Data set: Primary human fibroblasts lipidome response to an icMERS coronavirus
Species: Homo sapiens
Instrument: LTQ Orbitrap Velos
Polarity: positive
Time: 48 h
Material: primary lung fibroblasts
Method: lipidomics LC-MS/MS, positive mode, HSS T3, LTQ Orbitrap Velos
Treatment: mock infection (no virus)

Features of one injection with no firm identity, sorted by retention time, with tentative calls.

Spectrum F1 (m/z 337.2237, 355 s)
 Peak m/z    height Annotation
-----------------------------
  330.081         9
  320.196        44 C17H26N3O3+ loss of NH3
  319.227         9
  292.202       100 C16H26N3O2+ loss of CH3NO
  282.059         8
  279.194        21
  279.158        35 C14H21N3O3+•
  277.180        12
  268.059         7
  263.162        28 C14H21N3O2+•
  253.137        12
  221.116        13 C11H15N3O2+•
  196.962         7
  183.198         7
  177.947         8
  165.090         8
  149.060         9 C9H9O2+
  137.097        10 C9H13O+
  126.102         6 C6H12N3+
  123.080         9 C8H11O+
  113.844         7
  109.100        11  C8H13+
Best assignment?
Best ion formula, uncertain: C17H29N4O3+. A better scan would help confirm this. Confidence 0.72.

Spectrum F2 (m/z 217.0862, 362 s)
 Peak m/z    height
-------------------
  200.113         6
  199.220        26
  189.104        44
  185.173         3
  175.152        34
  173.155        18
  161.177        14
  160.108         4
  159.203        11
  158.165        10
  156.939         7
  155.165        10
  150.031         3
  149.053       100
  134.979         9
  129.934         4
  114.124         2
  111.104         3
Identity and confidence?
Composition C13H13O3+; not identified further. A better scan would help confirm this. Some main peaks are unassigned, so the spectrum may be mixed.

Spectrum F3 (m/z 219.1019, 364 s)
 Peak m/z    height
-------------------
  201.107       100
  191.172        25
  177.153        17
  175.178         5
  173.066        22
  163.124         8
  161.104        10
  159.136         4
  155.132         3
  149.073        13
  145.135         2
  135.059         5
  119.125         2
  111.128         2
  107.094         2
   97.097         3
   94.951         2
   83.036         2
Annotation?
Composition C13H15O3+; not identified further. A better scan would help confirm this. Some main peaks are unassigned, so the spectrum may be mixed.

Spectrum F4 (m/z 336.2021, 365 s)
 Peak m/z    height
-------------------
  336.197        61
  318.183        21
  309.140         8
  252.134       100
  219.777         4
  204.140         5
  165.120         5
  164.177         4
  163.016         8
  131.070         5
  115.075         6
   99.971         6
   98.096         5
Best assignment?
Candidate ion formulas, none certain: C15H30NO7+ (44% of fragment height).

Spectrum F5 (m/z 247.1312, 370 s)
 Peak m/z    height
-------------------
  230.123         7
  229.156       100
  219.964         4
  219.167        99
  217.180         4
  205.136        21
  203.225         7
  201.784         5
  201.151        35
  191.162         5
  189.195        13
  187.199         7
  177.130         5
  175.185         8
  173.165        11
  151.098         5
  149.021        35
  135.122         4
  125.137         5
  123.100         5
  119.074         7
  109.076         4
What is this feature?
Best ion formula, uncertain: C15H19O3+. A better scan would help confirm this. Some main peaks are unassigned, so the spectrum may be mixed.

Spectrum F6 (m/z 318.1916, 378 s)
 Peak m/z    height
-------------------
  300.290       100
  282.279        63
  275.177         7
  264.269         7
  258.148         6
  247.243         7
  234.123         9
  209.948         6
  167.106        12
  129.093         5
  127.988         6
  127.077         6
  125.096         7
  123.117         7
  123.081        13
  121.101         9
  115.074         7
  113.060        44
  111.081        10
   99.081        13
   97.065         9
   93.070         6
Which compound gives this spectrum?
Best ion formula, uncertain: C15H28NO6+. The call may need more than this one scan.

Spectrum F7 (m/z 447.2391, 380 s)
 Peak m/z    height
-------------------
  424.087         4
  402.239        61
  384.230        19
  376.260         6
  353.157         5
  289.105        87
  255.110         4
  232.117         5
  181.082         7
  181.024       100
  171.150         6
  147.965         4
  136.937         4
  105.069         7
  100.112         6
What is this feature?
Low-mass fragments fit 171.150 C9H19N2O+, 105.069 C8H9+, 100.112 C6H14N+.

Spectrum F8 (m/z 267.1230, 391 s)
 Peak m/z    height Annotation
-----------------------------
  267.120         7 C14H19O5+ precursor
  249.185        12
  249.149         6
  231.176         5
  224.979        17
  193.086         5 C11H13O3+ loss of C3H6O2
  178.087        15
  169.086         8 C9H13O3+ loss of C5H6O2
  155.067         7
  139.112         9 C9H15O+
  137.096         5 C9H13O+
  137.060         7 C8H9O2+
  129.055         9 C6H9O3+
  123.117         6  C9H15+
  123.081         9 C8H11O+
  121.101         7  C9H13+
  121.065        37  C8H9O+
  119.049       100  C8H7O+
  113.060         8 C6H9O2+
  111.044         8 C6H7O2+
  109.101         6  C8H13+
   93.070        10   C7H9+
Which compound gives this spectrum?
Best ion formula, uncertain: C14H19O5+. Confidence 0.59.

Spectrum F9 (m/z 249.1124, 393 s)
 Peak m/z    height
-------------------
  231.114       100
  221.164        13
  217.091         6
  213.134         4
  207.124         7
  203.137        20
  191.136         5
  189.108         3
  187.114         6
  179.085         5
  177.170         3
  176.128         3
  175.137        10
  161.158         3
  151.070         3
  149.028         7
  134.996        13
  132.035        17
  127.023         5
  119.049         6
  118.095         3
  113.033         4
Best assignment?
Composition C14H17O4+; not identified further. A better scan would help confirm this. Some main peaks are unassigned, so the spectrum may be mixed.

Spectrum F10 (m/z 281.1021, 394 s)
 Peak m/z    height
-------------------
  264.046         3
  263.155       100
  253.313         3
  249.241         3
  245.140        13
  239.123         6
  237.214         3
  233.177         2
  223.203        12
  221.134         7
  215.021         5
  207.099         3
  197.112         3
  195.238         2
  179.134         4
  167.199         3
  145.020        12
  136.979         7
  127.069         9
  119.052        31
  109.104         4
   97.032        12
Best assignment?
Composition C14H17O6+; not identified further. A better scan would help confirm this. Some main peaks are unassigned, so the spectrum may be mixed.

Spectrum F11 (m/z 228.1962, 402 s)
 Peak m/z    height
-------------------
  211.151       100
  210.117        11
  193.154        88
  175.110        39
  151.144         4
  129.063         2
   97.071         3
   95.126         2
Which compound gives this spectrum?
Best ion formula, uncertain: C13H26NO2+. Some main peaks are unassigned, so the spectrum may be mixed.

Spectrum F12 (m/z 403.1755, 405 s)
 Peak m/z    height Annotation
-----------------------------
  303.284        15
  283.262        26
  255.121        18
  254.060        18
  204.006        15
  197.080        14 C10H13O4+
  121.065        71  C8H9O+
  120.053        37
  119.049       100  C8H7O+
  105.070        15   C8H9+
Identity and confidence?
Ion C22H27O7+, likely [M+H]+ of C22H26O7; structure open. Confidence 0.75.

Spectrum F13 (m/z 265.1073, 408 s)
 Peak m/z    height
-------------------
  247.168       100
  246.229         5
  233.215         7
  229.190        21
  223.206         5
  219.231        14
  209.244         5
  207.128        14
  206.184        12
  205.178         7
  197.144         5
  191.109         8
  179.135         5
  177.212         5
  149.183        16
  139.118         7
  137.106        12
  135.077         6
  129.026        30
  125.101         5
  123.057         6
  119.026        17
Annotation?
Best ion formula, uncertain: C14H17O5+. Another ion of the same compound would help confirm this. Some main peaks are unassigned, so the spectrum may be mixed.

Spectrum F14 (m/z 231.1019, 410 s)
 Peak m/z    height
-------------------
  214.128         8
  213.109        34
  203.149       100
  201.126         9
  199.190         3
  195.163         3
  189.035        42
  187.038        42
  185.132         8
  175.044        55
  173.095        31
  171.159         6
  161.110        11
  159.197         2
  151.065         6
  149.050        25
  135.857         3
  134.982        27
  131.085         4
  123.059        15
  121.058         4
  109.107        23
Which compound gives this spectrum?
Composition C14H15O3+; not identified further. A better scan would help confirm this. Some main peaks are unassigned, so the spectrum may be mixed.

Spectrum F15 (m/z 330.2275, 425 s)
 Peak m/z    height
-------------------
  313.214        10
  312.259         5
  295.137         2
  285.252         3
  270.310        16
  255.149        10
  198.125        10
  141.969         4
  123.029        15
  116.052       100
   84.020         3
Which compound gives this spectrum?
Composition C17H32NO5+; not identified further. A better scan would help confirm this. Some main peaks are unassigned, so the spectrum may be mixed.

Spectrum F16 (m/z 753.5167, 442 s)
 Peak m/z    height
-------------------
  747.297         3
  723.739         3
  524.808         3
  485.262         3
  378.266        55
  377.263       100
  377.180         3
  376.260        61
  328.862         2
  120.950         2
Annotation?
Possibly a dimer of the ion at 377.263. Candidate ion formulas, none certain: C41H74N2O8P+ (74% of fragment height).

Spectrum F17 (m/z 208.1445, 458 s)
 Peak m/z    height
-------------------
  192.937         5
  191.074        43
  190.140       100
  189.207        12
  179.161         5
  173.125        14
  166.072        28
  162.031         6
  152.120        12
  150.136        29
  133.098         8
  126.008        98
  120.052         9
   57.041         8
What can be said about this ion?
Composition C11H18N3O+; not identified further. A better scan would help confirm this. Some main peaks are unassigned, so the spectrum may be mixed.

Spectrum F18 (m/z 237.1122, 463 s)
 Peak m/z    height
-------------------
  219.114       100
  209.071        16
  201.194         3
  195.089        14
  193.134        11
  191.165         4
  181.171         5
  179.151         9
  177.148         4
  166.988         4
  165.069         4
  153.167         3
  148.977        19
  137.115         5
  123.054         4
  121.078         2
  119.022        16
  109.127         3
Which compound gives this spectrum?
Composition C13H17O4+; not identified further. A better scan would help confirm this. Some main peaks are unassigned, so the spectrum may be mixed.

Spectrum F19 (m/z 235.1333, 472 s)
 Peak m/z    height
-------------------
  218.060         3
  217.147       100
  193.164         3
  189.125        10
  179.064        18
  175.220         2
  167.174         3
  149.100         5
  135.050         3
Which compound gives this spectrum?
Composition C14H19O3+; not identified further. A better scan would help confirm this. Some main peaks are unassigned, so the spectrum may be mixed.

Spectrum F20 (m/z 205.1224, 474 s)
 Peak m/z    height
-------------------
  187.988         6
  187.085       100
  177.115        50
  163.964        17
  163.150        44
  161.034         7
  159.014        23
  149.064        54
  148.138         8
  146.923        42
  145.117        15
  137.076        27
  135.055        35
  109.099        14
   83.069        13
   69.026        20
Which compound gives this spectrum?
Composition C13H17O2+; not identified further. A better scan would help confirm this. Some main peaks are unassigned, so the spectrum may be mixed.

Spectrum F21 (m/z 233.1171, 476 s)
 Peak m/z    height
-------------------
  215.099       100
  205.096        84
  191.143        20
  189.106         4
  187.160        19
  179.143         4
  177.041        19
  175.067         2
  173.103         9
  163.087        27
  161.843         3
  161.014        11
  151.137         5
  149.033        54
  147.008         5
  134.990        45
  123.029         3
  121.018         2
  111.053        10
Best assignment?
Best ion formula, uncertain: C14H17O3+. A better scan would help confirm this. Some main peaks are unassigned, so the spectrum may be mixed.

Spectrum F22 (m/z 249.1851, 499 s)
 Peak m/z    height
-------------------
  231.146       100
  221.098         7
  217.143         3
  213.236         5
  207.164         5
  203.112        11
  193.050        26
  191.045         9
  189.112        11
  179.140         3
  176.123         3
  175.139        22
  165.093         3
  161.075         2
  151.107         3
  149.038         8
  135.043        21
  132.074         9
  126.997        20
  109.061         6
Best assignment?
Composition C16H25O2+; not identified further. A better scan would help confirm this. Some main peaks are unassigned, so the spectrum may be mixed.
